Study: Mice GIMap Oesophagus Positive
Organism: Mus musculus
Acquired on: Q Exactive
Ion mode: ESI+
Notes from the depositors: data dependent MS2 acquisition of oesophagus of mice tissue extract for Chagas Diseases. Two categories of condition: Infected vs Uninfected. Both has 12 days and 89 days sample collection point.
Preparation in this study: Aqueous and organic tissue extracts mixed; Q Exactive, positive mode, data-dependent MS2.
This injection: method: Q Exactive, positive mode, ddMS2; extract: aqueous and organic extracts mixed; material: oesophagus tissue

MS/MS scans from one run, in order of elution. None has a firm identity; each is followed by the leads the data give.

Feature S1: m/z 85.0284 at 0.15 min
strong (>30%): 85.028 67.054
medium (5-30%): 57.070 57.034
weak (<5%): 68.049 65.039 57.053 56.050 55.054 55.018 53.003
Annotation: Ion formula C4H5O2+; adduct and structure open. May be an in-source fragment.

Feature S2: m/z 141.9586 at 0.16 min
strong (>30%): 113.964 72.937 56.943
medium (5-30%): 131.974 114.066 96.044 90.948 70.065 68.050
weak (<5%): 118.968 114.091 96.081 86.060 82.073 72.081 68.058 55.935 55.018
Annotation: Reads as inorganic or metal-containing ion.

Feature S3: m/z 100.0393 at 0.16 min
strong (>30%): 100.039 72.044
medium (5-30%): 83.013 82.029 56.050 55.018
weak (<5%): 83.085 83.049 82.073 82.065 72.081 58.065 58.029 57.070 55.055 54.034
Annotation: [M+H]+ of C4H5NO2; best candidate, uncertain: Succinimide, O=C1CCC(=O)N1.
Chance of each structure for C4H5NO2 [M+H]+: Succinimide, O=C1CCC(=O)N1: 0.56 | 5-iminooxolan-2-one, N=C1CCC(=O)O1: 0.12 | something else: 0.32
Peaks: 100.039 C4H6NO2+ (precursor) | 83.013 C4H3O2+ (loss of NH3) | 82.029 C4H4NO+ (loss of H2O) | 72.044 C3H6NO+ (loss of CO) | 56.050 C3H6N+ (loss of CO2) | 55.018 C3H3O+ (loss of CH3NO)

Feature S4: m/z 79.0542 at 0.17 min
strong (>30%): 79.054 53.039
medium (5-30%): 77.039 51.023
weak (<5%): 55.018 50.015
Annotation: Ion formula C6H7+; adduct and structure open.
Peaks: 79.054 C6H7+ (precursor) | 53.039 C4H5+ (loss of C2H2) | 51.023 C4H3+ (loss of C2H4)

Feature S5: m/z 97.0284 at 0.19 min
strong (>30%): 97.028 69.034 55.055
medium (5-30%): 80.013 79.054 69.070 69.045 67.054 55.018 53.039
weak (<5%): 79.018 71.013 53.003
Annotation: Likely formula C5H4O2 ([M+H]+, ion C5H5O2+).

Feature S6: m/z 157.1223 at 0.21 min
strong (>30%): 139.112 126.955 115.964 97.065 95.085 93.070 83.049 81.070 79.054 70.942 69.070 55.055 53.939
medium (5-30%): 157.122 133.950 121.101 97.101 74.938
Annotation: Neutral losses: H2O to 139.112, 2 H2O to 121.101, C2H4O2 to 97.101. Small ions: 139.112 C9H15O+, 97.101 C7H13+, 97.065 C6H9O+, 95.085 C7H11+, 83.049 C5H7O+, 81.070 C6H9+, 69.070 C5H9+, 55.055 C4H7+. No confident formula. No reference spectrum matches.

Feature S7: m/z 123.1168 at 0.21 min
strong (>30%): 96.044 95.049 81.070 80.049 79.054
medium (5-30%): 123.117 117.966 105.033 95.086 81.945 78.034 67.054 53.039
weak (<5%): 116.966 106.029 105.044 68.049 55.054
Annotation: Ion formula C9H15+; adduct and structure open.

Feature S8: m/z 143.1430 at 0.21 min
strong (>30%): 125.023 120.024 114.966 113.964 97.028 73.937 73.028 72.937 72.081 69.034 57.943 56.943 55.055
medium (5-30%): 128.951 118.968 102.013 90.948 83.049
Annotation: Likely formula C9H18O ([M+H]+, ion C9H19O+). Some main peaks are unassigned, so the spectrum may be mixed.

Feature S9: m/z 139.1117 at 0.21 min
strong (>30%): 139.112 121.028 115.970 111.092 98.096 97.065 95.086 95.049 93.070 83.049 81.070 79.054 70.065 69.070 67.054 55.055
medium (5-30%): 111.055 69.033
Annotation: Neutral losses: C3H6 to 97.065, C2H6O to 93.070, C4H8 to 83.049. Small ions: 111.092 C6H11N2+, 98.096 C6H12N+, 97.065 C6H9O+, 95.086 C7H11+, 95.049 C6H7O+, 93.070 C7H9+, 83.049 C5H7O+, 81.070 C6H9+, 79.054 C6H7+, 70.065 C4H8N+, 69.070 C5H9+, 69.033 C4H5O+, 67.054 C5H7+, 55.055 C4H7+. Commonly read as 70.065 (proline immonium), though other structures fit. No confident formula. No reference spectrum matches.

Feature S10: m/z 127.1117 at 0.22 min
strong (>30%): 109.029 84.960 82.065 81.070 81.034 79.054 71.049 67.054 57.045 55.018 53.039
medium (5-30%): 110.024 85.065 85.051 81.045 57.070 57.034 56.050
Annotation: Likely formula C8H14O ([M+H]+, ion C8H15O+).

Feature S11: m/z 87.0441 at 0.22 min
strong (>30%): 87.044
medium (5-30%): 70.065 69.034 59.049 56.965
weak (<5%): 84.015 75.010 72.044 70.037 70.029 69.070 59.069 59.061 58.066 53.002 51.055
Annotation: Neutral losses: H2O to 69.034, CO to 59.049. Small ions: 69.034 C4H5O+, 59.049 C3H7O+. No confident formula. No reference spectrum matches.

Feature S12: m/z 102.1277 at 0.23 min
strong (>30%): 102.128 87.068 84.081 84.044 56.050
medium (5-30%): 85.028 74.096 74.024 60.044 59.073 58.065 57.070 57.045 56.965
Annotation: Likely formula C6H15N ([M+H]+, ion C6H16N+).

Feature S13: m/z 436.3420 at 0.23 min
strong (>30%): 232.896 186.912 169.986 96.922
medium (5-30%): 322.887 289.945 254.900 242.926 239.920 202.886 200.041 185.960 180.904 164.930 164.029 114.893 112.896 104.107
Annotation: Ion formula C26H46NO4+; adduct and structure open. A better scan would help confirm this. Some main peaks are unassigned, so the spectrum may be mixed.

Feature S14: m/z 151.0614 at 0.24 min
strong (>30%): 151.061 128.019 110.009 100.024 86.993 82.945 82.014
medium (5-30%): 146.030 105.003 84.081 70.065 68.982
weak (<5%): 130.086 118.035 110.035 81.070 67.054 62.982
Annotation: Ion formula C5H12NO2S+; adduct and structure open. The selected precursor is its M+1 isotope peak.

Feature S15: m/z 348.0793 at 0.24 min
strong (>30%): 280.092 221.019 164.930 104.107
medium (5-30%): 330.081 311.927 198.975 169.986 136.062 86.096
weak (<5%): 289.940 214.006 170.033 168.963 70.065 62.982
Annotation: Small ions: 136.062 C5H6N5+, 104.107 C5H14NO+, 86.096 C5H12N+. Commonly read as 104.107 (choline), though other structures fit. No confident formula. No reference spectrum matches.

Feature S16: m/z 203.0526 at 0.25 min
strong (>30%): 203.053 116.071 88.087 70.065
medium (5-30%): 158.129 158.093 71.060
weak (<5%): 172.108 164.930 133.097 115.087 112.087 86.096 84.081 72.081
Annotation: Small ions: 71.060 C3H7N2+. No confident formula. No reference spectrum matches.

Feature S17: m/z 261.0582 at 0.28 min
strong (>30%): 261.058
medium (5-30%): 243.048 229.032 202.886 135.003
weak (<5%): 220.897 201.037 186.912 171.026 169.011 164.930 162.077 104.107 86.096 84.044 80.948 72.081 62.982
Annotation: Likely formula C8H14O8 ([M+Na]+, ion C8H14NaO8+).

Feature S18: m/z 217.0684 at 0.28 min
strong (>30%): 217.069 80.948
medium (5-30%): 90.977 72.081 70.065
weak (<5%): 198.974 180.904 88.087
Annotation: Reads as inorganic or metal-containing ion. A better scan would help confirm this.

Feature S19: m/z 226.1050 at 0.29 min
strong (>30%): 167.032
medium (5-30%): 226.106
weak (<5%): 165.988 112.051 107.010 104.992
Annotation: [M+Na]+ of C9H17NO4, probably Acetylcarnitine, CC(=O)OC(CC(=O)O)C[N+](C)(C)C.
Chance of each structure for C9H18NO4 [M+Na]+: Acetylcarnitine, CC(=O)OC(CC(=O)O)C[N+](C)(C)C: 0.78 | something else: 0.22
Peaks: 226.106 C9H17NNaO4+ (precursor) | 167.032 C6H8NaO4+ (loss of C3H9N)

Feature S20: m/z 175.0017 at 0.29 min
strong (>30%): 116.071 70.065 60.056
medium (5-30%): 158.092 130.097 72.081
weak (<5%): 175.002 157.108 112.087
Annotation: No confident formula. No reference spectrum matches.

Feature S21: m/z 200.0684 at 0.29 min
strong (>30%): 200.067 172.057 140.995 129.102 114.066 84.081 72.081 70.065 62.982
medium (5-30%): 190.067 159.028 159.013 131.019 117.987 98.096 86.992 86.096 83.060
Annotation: Ion formula C7H15KNO3+; adduct and structure open. Another ion of the same compound would help confirm this.

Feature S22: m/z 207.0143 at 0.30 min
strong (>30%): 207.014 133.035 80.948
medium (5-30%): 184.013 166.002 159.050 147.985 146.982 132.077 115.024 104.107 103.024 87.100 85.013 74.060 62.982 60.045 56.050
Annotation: Ion formula probably C5H9KN2NaO3+. Another ion of the same compound would help confirm this. Some main peaks are unassigned, so the spectrum may be mixed.

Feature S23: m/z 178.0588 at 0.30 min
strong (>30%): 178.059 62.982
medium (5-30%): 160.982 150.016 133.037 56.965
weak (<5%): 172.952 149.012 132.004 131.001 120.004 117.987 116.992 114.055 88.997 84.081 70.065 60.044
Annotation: Ion formula C6H9N3NaO2+; adduct and structure open.

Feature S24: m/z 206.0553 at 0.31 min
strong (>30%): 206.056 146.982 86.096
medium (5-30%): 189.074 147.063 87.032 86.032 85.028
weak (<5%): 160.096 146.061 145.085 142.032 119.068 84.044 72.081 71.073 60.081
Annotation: [M+Na]+ of C5H14NO4P, probably Phosphocholine, C[N+](C)(C)CCOP(=O)([O-])O.
Chance of each structure for C5H14NO4P [M+Na]+: Phosphocholine, C[N+](C)(C)CCOP(=O)([O-])O: 0.87 | something else: 0.13
Peaks: 206.056 C5H14NNaO4P+ (precursor) | 146.982 C2H5NaO4P+ (loss of C3H9N) | 86.096 C5H12N+ | 60.081 C3H10N+ protonated trimethylamine

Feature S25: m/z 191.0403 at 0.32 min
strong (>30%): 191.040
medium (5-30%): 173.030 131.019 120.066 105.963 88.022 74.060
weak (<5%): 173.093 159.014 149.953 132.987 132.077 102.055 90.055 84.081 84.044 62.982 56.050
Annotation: Neutral losses: H2O to 173.030, CH4O to 159.014, C2H4O2 to 131.019. Small ions: 120.066 C4H10NO3+. No confident formula. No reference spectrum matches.
